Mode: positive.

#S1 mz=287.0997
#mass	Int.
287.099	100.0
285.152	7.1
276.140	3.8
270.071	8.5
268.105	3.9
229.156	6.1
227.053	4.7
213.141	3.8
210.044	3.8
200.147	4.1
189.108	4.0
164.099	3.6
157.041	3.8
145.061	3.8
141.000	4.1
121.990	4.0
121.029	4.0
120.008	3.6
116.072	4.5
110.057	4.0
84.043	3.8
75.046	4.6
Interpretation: The ion is C13H16N2NaO4+. Another ion of the same compound would help confirm this. Elutes at 2.1 min.

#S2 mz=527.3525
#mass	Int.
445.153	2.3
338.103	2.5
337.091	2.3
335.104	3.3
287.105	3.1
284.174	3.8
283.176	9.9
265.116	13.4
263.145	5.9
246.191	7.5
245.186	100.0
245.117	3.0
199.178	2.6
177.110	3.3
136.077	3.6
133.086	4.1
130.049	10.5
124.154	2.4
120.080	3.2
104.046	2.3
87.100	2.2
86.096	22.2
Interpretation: Small ions: 130.049 C5H8NO3+, 86.096 C5H12N+. Elutes at 2.2 min.

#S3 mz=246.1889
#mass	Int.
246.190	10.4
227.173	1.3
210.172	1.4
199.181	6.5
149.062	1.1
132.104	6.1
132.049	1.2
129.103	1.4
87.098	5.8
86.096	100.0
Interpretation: C12H25N2O3+; most likely C12H24N2O3 as [M+H]+. No structure assigned. Likely class: Carboxylic acids and derivatives. What was isolated is the M+1 isotope of that ion. Confidence 0.84. Elutes at 2.2 min.

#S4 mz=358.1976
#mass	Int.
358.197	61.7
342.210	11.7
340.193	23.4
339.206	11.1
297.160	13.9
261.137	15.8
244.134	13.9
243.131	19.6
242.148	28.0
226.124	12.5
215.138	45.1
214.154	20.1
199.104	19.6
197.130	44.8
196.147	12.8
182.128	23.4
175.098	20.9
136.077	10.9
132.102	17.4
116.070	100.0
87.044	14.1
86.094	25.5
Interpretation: C16H28N3O6+; most likely C16H27N3O6 as [M+H]+. No structure assigned. Confidence 0.74. Elutes at 2.3 min.
Structure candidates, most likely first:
- 0.19 Glu-Ile-Pro, CCC(C)C(NC(=O)C(N)CCC(=O)O)C(=O)N1CCCC1C(=O)O as [M+H]+
- 0.13 Glu-Leu-Pro, CC(C)CC(NC(=O)C(N)CCC(=O)O)C(=O)N1CCCC1C(=O)O as [M+H]+
- 0.04 CCC(C)C(NC(=O)C1OC1C(C)=O)C(=O)N1CCCC1C(=O)O as [M+NH4]+
- 0.64 none of these
Assigned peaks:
- 87.044: C4H7O2+
- 116.070: C5H10NO2+
- 132.102: C6H14NO2+
- 175.098: C11H13NO+•
- 182.128: C9H16N3O+ (loss of C7H12O5)
- 214.154: C10H20N3O2+ (loss of C6H8O4)
- 215.138: C10H19N2O3+ (loss of C6H9NO3)
- 244.134: C15H18NO2+ (loss of CH10N2O4)
- 261.137: C15H19NO3+•
- 358.197: C16H28N3O6+ precursor

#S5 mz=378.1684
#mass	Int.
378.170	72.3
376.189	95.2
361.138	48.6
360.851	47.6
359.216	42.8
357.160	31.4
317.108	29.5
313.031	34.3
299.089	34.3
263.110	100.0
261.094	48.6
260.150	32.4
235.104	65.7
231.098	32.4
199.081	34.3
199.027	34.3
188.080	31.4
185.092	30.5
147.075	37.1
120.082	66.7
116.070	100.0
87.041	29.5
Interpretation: Small ions: 147.075 C5H11N2O3+, 116.070 C5H10NO2+. Elutes at 2.3 min.

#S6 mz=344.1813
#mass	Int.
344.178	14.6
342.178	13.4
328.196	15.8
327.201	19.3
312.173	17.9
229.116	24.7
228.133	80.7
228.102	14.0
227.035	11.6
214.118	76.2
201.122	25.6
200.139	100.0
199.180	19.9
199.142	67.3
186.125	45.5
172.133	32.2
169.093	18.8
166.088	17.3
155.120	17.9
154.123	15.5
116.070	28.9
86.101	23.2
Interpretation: Tentative composition C15H26N3O6+. This scan alone may not settle the call. Confidence 0.62. Elutes at 2.3 min.
Structure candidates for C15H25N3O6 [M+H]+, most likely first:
- 0.08 Leu-Asp-Pro, CC(C)CC(N)C(=O)NC(CC(=O)O)C(=O)N1CCCC1C(=O)O
- 0.07 Ile-Asp-Pro, CCC(C)C(N)C(=O)NC(CC(=O)O)C(=O)N1CCCC1C(=O)O
- 0.04 Asp-Ile-Pro, CCC(C)C(NC(=O)C(N)CC(=O)O)C(=O)N1CCCC1C(=O)O
- 0.81 none of these
Assigned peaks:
- 116.070: C5H10NO2+
- 154.123: C9H16NO+ (loss of C6H10N2O5)
- 172.133: C9H18NO2+ (loss of C6H8N2O4)
- 199.180: C11H23N2O+ (loss of C4H3NO5)
- 200.139: C9H18N3O2+ (loss of C6H8O4)
- 201.122: C9H17N2O3+ (loss of C6H9NO3)
- 214.118: C9H16N3O3+ (loss of C6H10O3)
- 228.102: C14H14NO2+ (loss of CH12N2O4)
- 228.133: C10H18N3O3+ (loss of C5H8O3)
- 344.178: C15H26N3O6+ precursor

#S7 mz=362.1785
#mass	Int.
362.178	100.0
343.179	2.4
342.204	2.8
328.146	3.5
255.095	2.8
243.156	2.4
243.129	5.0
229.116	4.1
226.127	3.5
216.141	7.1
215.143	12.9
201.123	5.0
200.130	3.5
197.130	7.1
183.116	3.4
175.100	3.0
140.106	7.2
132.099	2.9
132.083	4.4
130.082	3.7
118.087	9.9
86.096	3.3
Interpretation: Tentative composition C16H28NO8+. This scan alone may not settle the call. Elutes at 2.3 min.

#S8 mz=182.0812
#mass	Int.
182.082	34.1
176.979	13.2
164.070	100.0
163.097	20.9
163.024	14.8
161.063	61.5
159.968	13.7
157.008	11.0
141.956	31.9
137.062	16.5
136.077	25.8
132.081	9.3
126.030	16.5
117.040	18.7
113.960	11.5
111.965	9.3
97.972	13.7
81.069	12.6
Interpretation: C9H12NO3+; most likely C9H11NO3 as [M+H]+. No structure assigned. Elutes at 2.3 min.

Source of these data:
Source: Homo sapiens
Mass spectrometer: maXis impact HD
This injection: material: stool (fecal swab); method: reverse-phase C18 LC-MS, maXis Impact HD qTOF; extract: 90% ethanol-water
Project: American Gut Phase 1 - Metabolomics
Keywords: human, stool, fecal, metabolome
MassIVE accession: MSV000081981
